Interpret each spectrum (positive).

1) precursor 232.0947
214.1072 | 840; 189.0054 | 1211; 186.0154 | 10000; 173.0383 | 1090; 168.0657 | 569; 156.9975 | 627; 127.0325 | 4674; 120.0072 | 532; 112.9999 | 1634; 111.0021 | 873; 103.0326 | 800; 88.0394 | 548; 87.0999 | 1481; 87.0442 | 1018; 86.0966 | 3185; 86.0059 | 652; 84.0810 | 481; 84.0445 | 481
Composition C11H15NNaO3+; not identified further. This ion alone may not settle the call. It comes off at 4.8 min.

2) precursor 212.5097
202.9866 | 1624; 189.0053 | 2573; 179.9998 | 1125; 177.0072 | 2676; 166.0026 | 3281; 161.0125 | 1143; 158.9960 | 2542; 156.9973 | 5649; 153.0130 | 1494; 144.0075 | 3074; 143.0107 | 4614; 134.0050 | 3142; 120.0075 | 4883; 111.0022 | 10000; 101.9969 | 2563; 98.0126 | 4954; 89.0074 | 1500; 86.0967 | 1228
Unknown. It comes off at 4.7 min.

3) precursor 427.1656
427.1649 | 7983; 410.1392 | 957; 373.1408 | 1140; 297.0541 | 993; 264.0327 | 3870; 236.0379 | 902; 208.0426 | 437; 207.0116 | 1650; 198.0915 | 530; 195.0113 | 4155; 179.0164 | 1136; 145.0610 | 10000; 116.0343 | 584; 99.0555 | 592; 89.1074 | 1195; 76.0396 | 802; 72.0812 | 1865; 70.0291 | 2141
Fragments with one fitting formula: 145.0610 C5H9N2O3+, 116.0343 C4H6NO3+, 99.0555 C4H7N2O+, 89.1074 C4H13N2+, 76.0396 C2H6NO2+, 72.0812 C4H10N+, 70.0291 C3H4NO+. Candidate ion formulas, none certain: C18H27N4O6S+ (score 0.49, explains 95%). It comes off at 6.0 min.

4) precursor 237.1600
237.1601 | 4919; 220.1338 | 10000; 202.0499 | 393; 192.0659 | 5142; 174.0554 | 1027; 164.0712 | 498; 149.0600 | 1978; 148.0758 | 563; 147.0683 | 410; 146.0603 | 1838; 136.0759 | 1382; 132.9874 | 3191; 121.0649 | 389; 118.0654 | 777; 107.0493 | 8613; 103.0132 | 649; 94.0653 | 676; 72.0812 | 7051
[M+H]+ of C13H20N2O2, probably N-(4-aminobutyl)-3-(4-hydroxyphenyl)propanimidic acid, NCCCCNC(=O)CCc1ccc(O)cc1. It comes off at 4.9 min.
Structure candidates for C13H20N2O2 [M+H]+, most likely first: N-(4-aminobutyl)-3-(4-hydroxyphenyl)propanimidic acid, NCCCCNC(=O)CCc1ccc(O)cc1, p=0.74; other, p=0.26
Assigned peaks: 237.1601: C13H21N2O2+ (precursor); 220.1338: C13H18NO2+ (loss of NH3); 164.0712: C9H10NO2+ (*NC(=O)CCc1ccc(O)cc1); 149.0600: C9H9O2+ (*C(=O)CCc1ccc(O)cc1); 148.0758: C9H10NO+ (loss of C4H11NO); 136.0759: C8H10NO+ (loss of C5H11NO); 118.0654: C8H8N+ (loss of C5H13NO2); 107.0493: C7H7O+ hydroxybenzyl; 94.0653: C6H8N+ (loss of C7H13NO2); 72.0812: C4H10N+ (*CCCCN)

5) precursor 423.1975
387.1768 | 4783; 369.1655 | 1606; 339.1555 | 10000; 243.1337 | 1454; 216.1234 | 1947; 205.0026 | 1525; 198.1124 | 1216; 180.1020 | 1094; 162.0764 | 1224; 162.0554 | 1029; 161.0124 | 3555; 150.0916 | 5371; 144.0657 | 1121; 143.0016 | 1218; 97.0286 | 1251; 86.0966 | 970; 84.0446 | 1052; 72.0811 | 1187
Likely formula C17H30N2O10 ([M+H]+, ion C17H31N2O10+). Likely class: Carboxylic acids and derivatives. It comes off at 5.3 min.
Assigned peaks: 387.1768: C17H27N2O8+ (loss of 2 H2O); 369.1655: C17H25N2O7+ (loss of 3 H2O); 339.1555: C16H23N2O6+ (loss of CH8O4); 243.1337: C11H19N2O4+ (loss of C6H12O6); 216.1234: C10H18NO4+; 198.1124: C10H16NO3+; 180.1020: C10H14NO2+; 162.0764: C6H12NO4+; 162.0554: C9H8NO2+; 150.0916: C9H12NO+; 144.0657: C6H10NO3+; 97.0286: C5H5O2+; 86.0966: C5H12N+; 84.0446: C4H6NO+; 72.0811: C4H10N+

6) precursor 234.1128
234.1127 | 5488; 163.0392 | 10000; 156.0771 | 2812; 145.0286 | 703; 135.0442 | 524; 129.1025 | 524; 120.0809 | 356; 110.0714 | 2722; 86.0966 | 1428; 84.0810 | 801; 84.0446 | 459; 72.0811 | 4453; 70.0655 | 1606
[M+H]+ of C13H15NO3; best candidate, uncertain: 3-(3,4-dihydroxyphenyl)-1-pyrrolidin-1-ylprop-2-en-1-one, O=C(C=Cc1ccc(O)c(O)c1)N1CCCC1. Likely class: Cinnamic acids and derivatives. It comes off at 7.3 min.
Structure candidates for C13H15NO3 [M+H]+, most likely first: 3-(3,4-dihydroxyphenyl)-1-pyrrolidin-1-ylprop-2-en-1-one, O=C(C=Cc1ccc(O)c(O)c1)N1CCCC1, p=0.57; other, p=0.43
Assigned peaks: 234.1127: C13H16NO3+ (precursor); 163.0392: C9H7O3+ (loss of C4H9N); 145.0286: C9H5O2+ (loss of C4H11NO); 135.0442: C8H7O2+ (loss of C5H9NO); 86.0966: C5H12N+ (loss of C8H4O3); 84.0810: C5H10N+ (loss of C8H6O3); 84.0446: C4H6NO+ (loss of C9H10O2); 72.0811: C4H10N+ (loss of C9H6O3); 70.0655: C4H8N+ (loss of C9H8O3)

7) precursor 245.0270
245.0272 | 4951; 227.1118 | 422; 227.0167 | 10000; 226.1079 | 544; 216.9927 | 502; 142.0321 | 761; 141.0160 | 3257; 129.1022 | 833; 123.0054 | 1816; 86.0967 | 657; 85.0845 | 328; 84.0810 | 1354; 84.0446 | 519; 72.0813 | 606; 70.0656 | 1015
Precursor loses H2O to 227.0167. It comes off at 6.6 min.

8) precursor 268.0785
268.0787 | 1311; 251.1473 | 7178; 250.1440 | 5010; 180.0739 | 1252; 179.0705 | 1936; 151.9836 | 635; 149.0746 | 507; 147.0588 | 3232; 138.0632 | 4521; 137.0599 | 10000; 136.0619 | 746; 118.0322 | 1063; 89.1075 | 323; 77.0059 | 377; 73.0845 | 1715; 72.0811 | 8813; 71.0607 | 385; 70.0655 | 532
Fragments with one fitting formula: 136.0619 C5H6N5+, 72.0811 C4H10N+, 70.0655 C4H8N+. It comes off at 7.3 min.

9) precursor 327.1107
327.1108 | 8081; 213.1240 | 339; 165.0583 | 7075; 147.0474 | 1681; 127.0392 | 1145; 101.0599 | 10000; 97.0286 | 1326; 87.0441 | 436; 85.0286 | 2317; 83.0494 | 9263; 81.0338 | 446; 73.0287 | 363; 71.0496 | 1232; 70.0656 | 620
Precursor loses C6H10O5 to 165.0583, C6H12O6 to 147.0474. Fragments with one fitting formula: 127.0392 C6H7O3+, 101.0599 C5H9O2+, 97.0286 C5H5O2+, 85.0286 C4H5O2+, 83.0494 C5H7O+, 71.0496 C4H7O+, 70.0656 C4H8N+. It comes off at 5.2 min.

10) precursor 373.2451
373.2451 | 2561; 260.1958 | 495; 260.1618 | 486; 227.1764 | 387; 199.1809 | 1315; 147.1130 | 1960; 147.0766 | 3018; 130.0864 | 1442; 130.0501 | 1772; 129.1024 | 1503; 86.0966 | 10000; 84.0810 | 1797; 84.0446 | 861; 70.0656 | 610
[M+H]+ of C17H32N4O5; a weak lead is Ile-Ile-Gln, CCC(C)C(N)C(=O)NC(C(=O)NC(CCC(N)=O)C(=O)O)C(C)CC or something close to it. It comes off at 6.7 min.
Structure candidates for C17H32N4O5 [M+H]+, most likely first: Ile-Ile-Gln, CCC(C)C(N)C(=O)NC(C(=O)NC(CCC(N)=O)C(=O)O)C(C)CC, p=0.06; Ile-Leu-Gln, CCC(C)C(N)C(=O)NC(CC(C)C)C(=O)NC(CCC(N)=O)C(=O)O, p=0.04; Leu-Leu-Gln, CC(C)CC(N)C(=O)NC(CC(C)C)C(=O)NC(CCC(N)=O)C(=O)O, p=0.03; other, p=0.87
Assigned peaks: 373.2451: C17H33N4O5+ (precursor); 260.1618: C11H22N3O4+ (loss of C6H11NO); 199.1809: C11H23N2O+ (loss of C6H10N2O4); 147.1130: C6H15N2O2+; 147.0766: C5H11N2O3+; 130.0864: C6H12NO2+; 130.0501: C5H8NO3+; 129.1024: C6H13N2O+; 86.0966: C5H12N+; 84.0810: C5H10N+; 84.0446: C4H6NO+; 70.0656: C4H8N+

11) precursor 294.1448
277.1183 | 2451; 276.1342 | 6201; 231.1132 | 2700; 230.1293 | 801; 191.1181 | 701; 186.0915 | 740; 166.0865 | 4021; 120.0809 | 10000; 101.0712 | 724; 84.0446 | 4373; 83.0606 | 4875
[M+H]+ of C14H19N3O4; a weak lead is Gln-Phe, NC(=O)CCC(N)C(=O)NC(Cc1ccccc1)C(=O)O or something close to it. Likely class: Carboxylic acids and derivatives. It comes off at 6.1 min.
Structure candidates for C14H19N3O4 [M+H]+, most likely first: Gln-Phe, NC(=O)CCC(N)C(=O)NC(Cc1ccccc1)C(=O)O, p=0.70; other, p=0.30
Assigned peaks: 277.1183: C14H17N2O4+ (loss of NH3); 276.1342: C14H18N3O3+ (loss of H2O); 231.1132: C13H15N2O2+ (loss of CH5NO2); 230.1293: C13H16N3O+ (loss of CH2O2 + H2O); 191.1181: C11H15N2O+ (loss of C3H5NO3); 186.0915: C12H12NO+ (loss of C2H8N2O3); 166.0865: C9H12NO2+ (loss of C5H8N2O2); 120.0809: C8H10N+ (loss of C6H10N2O4); 101.0712: C4H9N2O+ (loss of C10H11NO3); 84.0446: C4H6NO+; 83.0606: C4H7N2+

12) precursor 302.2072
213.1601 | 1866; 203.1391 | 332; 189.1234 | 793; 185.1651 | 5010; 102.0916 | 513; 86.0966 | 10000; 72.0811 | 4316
[M+H]+ of C14H27N3O4; a weak lead is Ile-Val-Ala, CCC(C)C(N)C(=O)NC(C(=O)NC(C)C(=O)O)C(C)C or something close to it. Likely class: Polypeptides. It comes off at 6.4 min.
Structure candidates for C14H27N3O4 [M+H]+, most likely first: Ile-Val-Ala, CCC(C)C(N)C(=O)NC(C(=O)NC(C)C(=O)O)C(C)C, p=0.12; Val-Ile-Ala, CCC(C)C(NC(=O)C(N)C(C)C)C(=O)NC(C)C(=O)O, p=0.04; Leu-Val-Ala, CC(C)CC(N)C(=O)NC(C(=O)NC(C)C(=O)O)C(C)C, p=0.03; other, p=0.81
Assigned peaks: 213.1601: C11H21N2O2+ (loss of C3H7NO2); 189.1234: C8H17N2O3+ (loss of C6H11NO); 185.1651: C10H21N2O+ (loss of C4H7NO3); 102.0916: C5H12NO+; 86.0966: C5H12N+; 72.0811: C4H10N+

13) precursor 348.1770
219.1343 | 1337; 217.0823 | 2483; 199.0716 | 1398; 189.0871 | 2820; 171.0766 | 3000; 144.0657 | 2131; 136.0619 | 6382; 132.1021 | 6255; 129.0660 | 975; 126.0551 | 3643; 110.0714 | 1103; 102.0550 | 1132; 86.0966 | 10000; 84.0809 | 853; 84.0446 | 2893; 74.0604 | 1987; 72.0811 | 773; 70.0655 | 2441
[M+H]+ of C14H25N3O7; a weak lead is Ser-Glu-Ile, CCC(C)C(NC(=O)C(CCC(=O)O)NC(=O)C(N)CO)C(=O)O or something close to it. It comes off at 7.3 min.
Structure candidates for C14H25N3O7 [M+H]+, most likely first: Ser-Glu-Ile, CCC(C)C(NC(=O)C(CCC(=O)O)NC(=O)C(N)CO)C(=O)O, p=0.08; Ser-Glu-Leu, CC(C)CC(NC(=O)C(CCC(=O)O)NC(=O)C(N)CO)C(=O)O, p=0.08; other, p=0.84
Assigned peaks: 219.1343: C9H19N2O4+ (loss of C5H7NO3); 217.0823: C8H13N2O5+ (loss of C6H13NO2); 199.0716: C8H11N2O4+ (loss of C6H15NO3); 189.0871: C7H13N2O4+ (loss of C7H13NO3); 171.0766: C7H11N2O3+ (loss of C7H15NO4); 144.0657: C6H10NO3+; 132.1021: C6H14NO2+; 129.0660: C5H9N2O2+; 126.0551: C6H8NO2+; 110.0714: C5H8N3+; 102.0550: C4H8NO2+; 86.0966: C5H12N+; 84.0809: C5H10N+; 84.0446: C4H6NO+; 74.0604: C3H8NO+; 72.0811: C4H10N+; 70.0655: C4H8N+

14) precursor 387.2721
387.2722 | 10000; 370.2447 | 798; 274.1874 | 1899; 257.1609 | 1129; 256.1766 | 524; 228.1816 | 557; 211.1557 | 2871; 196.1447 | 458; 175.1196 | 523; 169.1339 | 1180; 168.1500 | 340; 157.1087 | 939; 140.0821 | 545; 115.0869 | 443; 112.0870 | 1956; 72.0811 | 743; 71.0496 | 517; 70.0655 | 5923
Likely formula C17H34N6O4 ([M+H]+, ion C17H35N6O4+). Likely class: Polypeptides. It comes off at 5.7 min.
Structure candidates for C17H34N6O4 [M+H]+, most likely first: Arg-Val-Ile, CCC(C)C(NC(=O)C(NC(=O)C(N)CCCN=C(N)N)C(C)C)C(=O)O, p=0.17; Arg-Val-Leu, CC(C)CC(NC(=O)C(NC(=O)C(N)CCCN=C(N)N)C(C)C)C(=O)O, p=0.09; other, p=0.74
Assigned peaks: 387.2722: C17H35N6O4+ (precursor); 370.2447: C17H32N5O4+ (loss of NH3); 274.1874: C11H24N5O3+ (loss of C6H11NO); 257.1609: C11H21N4O3+ (loss of C6H14N2O); 256.1766: C11H22N5O2+ (loss of C6H13NO2); 228.1816: C10H22N5O+ (loss of C7H13NO3); 211.1557: C10H19N4O+ (loss of C7H16N2O3); 196.1447: C10H18N3O+ (loss of C7H17N3O3); 175.1196: C6H15N4O2+; 169.1339: C9H17N2O+; 168.1500: C9H18N3+; 157.1087: C6H13N4O+; 140.0821: C6H10N3O+; 115.0869: C5H11N2O+; 112.0870: C5H10N3+; 72.0811: C4H10N+; 71.0496: C4H7O+; 70.0655: C4H8N+

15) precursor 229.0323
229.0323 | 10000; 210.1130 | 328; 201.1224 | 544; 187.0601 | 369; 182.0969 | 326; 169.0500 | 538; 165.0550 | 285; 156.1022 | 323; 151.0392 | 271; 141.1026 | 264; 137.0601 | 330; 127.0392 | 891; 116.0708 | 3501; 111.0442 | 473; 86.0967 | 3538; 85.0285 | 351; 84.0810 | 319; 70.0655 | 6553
Fragments with one fitting formula: 127.0392 C6H7O3+, 85.0285 C4H5O2+. It comes off at 5.0 min.

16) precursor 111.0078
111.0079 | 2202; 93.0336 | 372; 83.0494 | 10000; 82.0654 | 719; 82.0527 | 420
Ion formula probably C5H3O3+. May be an in-source fragment. It comes off at 5.0 min.

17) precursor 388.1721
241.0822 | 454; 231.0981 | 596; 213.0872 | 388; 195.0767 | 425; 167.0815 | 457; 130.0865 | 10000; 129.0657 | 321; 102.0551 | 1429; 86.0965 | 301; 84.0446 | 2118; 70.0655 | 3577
Fragments with one fitting formula: 130.0865 C6H12NO2+, 102.0551 C4H8NO2+, 84.0446 C4H6NO+, 70.0655 C4H8N+. Candidate ion formulas, none certain: C16H26N3O8+ (score 0.44, explains 95%). It comes off at 6.8 min.

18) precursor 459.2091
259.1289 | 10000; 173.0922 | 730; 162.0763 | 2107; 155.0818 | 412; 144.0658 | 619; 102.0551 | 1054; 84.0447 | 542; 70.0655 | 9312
Fragments with one fitting formula: 173.0922 C7H13N2O3+, 144.0658 C6H10NO3+, 102.0551 C4H8NO2+, 84.0447 C4H6NO+, 70.0655 C4H8N+. Candidate ion formulas, none certain: C19H31N4O9+ (score 0.40, explains 97%). It comes off at 6.7 min.

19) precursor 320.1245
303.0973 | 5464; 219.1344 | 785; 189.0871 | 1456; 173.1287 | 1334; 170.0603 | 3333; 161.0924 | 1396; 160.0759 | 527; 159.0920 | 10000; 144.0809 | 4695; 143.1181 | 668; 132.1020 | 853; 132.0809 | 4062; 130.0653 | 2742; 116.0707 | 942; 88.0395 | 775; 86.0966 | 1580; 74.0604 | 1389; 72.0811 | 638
[M+H]+ of C15H17N3O5; a weak lead is Tryptophyl-Aspartate, NC(Cc1c[nH]c2ccccc12)C(=O)NC(CC(=O)O)C(=O)O or something close to it. Likely class: Carboxylic acids and derivatives. It comes off at 6.8 min.
Structure candidates for C15H17N3O5 [M+H]+, most likely first: Tryptophyl-Aspartate, NC(Cc1c[nH]c2ccccc12)C(=O)NC(CC(=O)O)C(=O)O, p=0.69; other, p=0.31
Assigned peaks: 303.0973: C15H15N2O5+ (loss of NH3); 189.0871: C7H13N2O4+ (loss of C8H5NO); 170.0603: C11H8NO+ (loss of C4H10N2O4); 161.0924: C6H13N2O3+ (loss of C9H5NO2); 160.0759: C10H10NO+ (loss of C5H8N2O4); 159.0920: C10H11N2+ (loss of C5H7NO5); 144.0809: C10H10N+ (loss of C5H8N2O5); 132.0809: C9H10N+ (loss of C6H8N2O5); 130.0653: C9H8N+ (loss of C6H10N2O5); 116.0707: C5H10NO2+; 88.0395: C3H6NO2+; 86.0966: C5H12N+; 74.0604: C3H8NO+; 72.0811: C4H10N+

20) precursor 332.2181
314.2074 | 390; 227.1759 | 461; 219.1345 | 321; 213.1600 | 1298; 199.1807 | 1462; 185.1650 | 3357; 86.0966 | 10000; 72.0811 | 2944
Likely formula C15H29N3O5 ([M+H]+, ion C15H30N3O5+). Likely class: Polypeptides. It comes off at 6.8 min.
Structure candidates for C15H29N3O5 [M+H]+, most likely first: Ile-Ile-Ser, CCC(C)C(N)C(=O)NC(C(=O)NC(CO)C(=O)O)C(C)CC, p=0.09; Ile-Leu-Ser, CCC(C)C(N)C(=O)NC(CC(C)C)C(=O)NC(CO)C(=O)O, p=0.08; Leu-Ile-Ser, CCC(C)C(NC(=O)C(N)CC(C)C)C(=O)NC(CO)C(=O)O, p=0.07; Leu-Leu-Ser, CC(C)CC(N)C(=O)NC(CC(C)C)C(=O)NC(CO)C(=O)O, p=0.05; other, p=0.71
Assigned peaks: 227.1759: C12H23N2O2+ (loss of C3H7NO3); 213.1600: C11H21N2O2+ (loss of C4H9NO3); 199.1807: C11H23N2O+ (loss of C4H7NO4); 185.1650: C10H21N2O+ (loss of C5H9NO4); 86.0966: C5H12N+; 72.0811: C4H10N+

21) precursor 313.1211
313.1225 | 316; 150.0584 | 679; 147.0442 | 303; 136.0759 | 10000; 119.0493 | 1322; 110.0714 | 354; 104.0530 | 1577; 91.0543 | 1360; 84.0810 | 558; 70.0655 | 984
[M+H]+ of C14H20N2O4S; a weak lead is Tyr-Met, CSCCC(NC(=O)C(N)Cc1ccc(O)cc1)C(=O)O or something close to it. Likely class: Carboxylic acids and derivatives. It comes off at 7.2 min.
Structure candidates for C14H20N2O4S [M+H]+, most likely first: Tyr-Met, CSCCC(NC(=O)C(N)Cc1ccc(O)cc1)C(=O)O, p=0.65; Methionyl-tyrosine, CSCCC(N)C(=O)NC(Cc1ccc(O)cc1)C(=O)O, p=0.05; other, p=0.30
Assigned peaks: 313.1225: C14H21N2O4S+ (precursor); 150.0584: C5H12NO2S+ (loss of C9H9NO2); 136.0759: C8H10NO+ (loss of C6H11NO3S); 119.0493: C8H7O+ (loss of C6H14N2O3S); 104.0530: C4H10NS+; 91.0543: C7H7+; 84.0810: C5H10N+; 70.0655: C4H8N+

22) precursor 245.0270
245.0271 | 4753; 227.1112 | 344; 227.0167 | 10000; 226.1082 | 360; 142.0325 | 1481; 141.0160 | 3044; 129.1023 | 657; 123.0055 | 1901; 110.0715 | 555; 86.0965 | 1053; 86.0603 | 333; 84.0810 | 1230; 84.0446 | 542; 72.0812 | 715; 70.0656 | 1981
Precursor loses H2O to 227.0167. Candidate ion formulas, none certain: C5H13N2O5S2+ (score 0.21, explains 57%). It comes off at 7.1 min.

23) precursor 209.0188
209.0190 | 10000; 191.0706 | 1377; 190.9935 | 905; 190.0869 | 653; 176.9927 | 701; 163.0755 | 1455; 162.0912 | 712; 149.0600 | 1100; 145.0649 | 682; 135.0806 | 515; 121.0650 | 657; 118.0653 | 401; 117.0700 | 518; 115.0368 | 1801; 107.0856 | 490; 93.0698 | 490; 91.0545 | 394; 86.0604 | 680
Precursor loses CH4O to 176.9927. It comes off at 4.9 min.

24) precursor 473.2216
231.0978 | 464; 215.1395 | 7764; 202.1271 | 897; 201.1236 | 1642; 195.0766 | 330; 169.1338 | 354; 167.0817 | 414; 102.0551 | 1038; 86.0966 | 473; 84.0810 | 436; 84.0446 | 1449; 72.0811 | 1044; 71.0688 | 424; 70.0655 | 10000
Fragments with one fitting formula: 102.0551 C4H8NO2+, 84.0446 C4H6NO+, 72.0811 C4H10N+, 70.0655 C4H8N+. It comes off at 7.3 min.

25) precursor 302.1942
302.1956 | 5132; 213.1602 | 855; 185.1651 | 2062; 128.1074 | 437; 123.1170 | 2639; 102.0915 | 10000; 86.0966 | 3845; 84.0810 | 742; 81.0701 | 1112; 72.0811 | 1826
Likely formula C15H27NO5 ([M+H]+, ion C15H28NO5+). It comes off at 6.2 min.
Structure candidates for C15H27NO5 [M+H]+, most likely first: CC1(C)CC(OC(=O)CCC(=O)O)CC(C)(C)N1CCO, p=0.09; CCON1C(C)(C)CC(OC(=O)CCC(=O)O)CC1(C)C, p=0.05; other, p=0.86
Assigned peaks: 302.1956: C15H28NO5+ (precursor); 128.1074: C7H14NO+ (loss of C8H14O4); 123.1170: C9H15+ (loss of C6H13NO5); 102.0915: C5H12NO+; 86.0966: C5H12N+; 84.0810: C5H10N+; 81.0701: C6H9+; 72.0811: C4H10N+

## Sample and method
Organism: Solanum lycopersicum
Instrument: Q Exactive
Run details: method: Scherzo column, positive ESI, Q Exactive; extract: methanol-water (1:1); material: Mesocarp
Title: Tomato Endophyte Positive Mode
Accession: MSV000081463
